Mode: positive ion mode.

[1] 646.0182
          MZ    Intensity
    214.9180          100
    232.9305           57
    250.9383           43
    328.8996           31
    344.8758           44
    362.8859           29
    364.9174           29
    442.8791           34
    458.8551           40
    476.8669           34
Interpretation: Likely inorganic or metal-containing ion. Estimated probability 0.80. Eluted at 0.2 min.

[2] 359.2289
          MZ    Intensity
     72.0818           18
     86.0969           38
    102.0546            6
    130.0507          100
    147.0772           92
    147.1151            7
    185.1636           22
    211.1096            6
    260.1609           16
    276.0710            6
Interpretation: Ion C16H31N4O5+, likely [M+H]+ of C16H30N4O5; structure open. Class: Polypeptides. Estimated probability 0.96. Eluted at 1.0 min.
Peaks:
- m/z 260.1609 C11H22N3O4+ loss of C5H9NO
- m/z 147.0772 C5H11N2O3+
- m/z 130.0507 C5H8NO3+
- m/z 102.0546 C4H8NO2+
- m/z 86.0969 C5H12N+
- m/z 72.0818 C4H10N+
Possible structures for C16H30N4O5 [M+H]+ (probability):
- 0.21 Val-Leu-Gln, CC(C)CC(NC(=O)C(N)C(C)C)C(=O)NC(CCC(N)=O)C(=O)O
- 0.12 Val-Ile-Gln, CCC(C)C(NC(=O)C(N)C(C)C)C(=O)NC(CCC(N)=O)C(=O)O
- 0.67 something else

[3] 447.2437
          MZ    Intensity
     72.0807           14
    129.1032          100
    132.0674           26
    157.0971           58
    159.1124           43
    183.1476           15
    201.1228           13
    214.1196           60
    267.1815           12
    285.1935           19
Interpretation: Precursor loses C6H12O6 to 267.1815. Small ions: 129.1032 C6H13N2O+, 72.0807 C4H10N+. Eluted at 2.6 min.

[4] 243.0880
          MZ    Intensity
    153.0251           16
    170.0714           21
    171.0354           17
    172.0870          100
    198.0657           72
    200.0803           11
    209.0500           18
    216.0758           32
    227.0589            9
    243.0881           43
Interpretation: Likely lumichrome, Cc1cc2nc3[nH]c(=O)[nH]c(=O)c3nc2cc1C (C12H10N4O2, [M+H]+). A better scan would help confirm this. Estimated probability 0.83. Eluted at 3.7 min.
Peaks:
- m/z 243.0881 C12H11N4O2+ precursor
- m/z 198.0657 C11H8N3O+ loss of CH3NO
- m/z 172.0870 C10H10N3+ loss of C2HNO2
- m/z 170.0714 C10H8N3+ loss of C2H3NO2
Possible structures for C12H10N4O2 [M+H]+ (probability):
- 0.83 lumichrome, Cc1cc2nc3[nH]c(=O)[nH]c(=O)c3nc2cc1C
- 0.17 something else

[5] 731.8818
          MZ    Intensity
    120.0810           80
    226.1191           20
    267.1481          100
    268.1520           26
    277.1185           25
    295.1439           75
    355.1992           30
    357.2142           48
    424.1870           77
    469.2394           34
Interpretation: Small ions: 120.0810 C8H10N+. Eluted at 3.8 min.

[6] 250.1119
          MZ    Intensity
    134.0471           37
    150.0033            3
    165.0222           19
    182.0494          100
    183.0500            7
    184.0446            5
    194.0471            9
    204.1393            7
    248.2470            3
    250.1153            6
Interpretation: Precursor loses C5H8 to 182.0494. Eluted at 4.6 min.

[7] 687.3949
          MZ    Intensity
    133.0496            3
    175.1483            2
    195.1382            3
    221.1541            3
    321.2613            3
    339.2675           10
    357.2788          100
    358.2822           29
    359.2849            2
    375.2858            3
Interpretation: Ion C35H59O13+, likely [M+H]+ of C35H58O13; structure open. Class: Steroids and steroid derivatives. Estimated probability 0.78. Eluted at 5.3 min.
Peaks:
- m/z 357.2788 C24H37O2+
- m/z 339.2675 C24H35O+

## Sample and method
Sample origin: Acinonyx jubatus
Acquired on: maXis
Sample metadata: method: C18 UHPLC, maXis Q-TOF, positive mode; material: feces; extract: 50% methanol; treatment: beef-only diet
Data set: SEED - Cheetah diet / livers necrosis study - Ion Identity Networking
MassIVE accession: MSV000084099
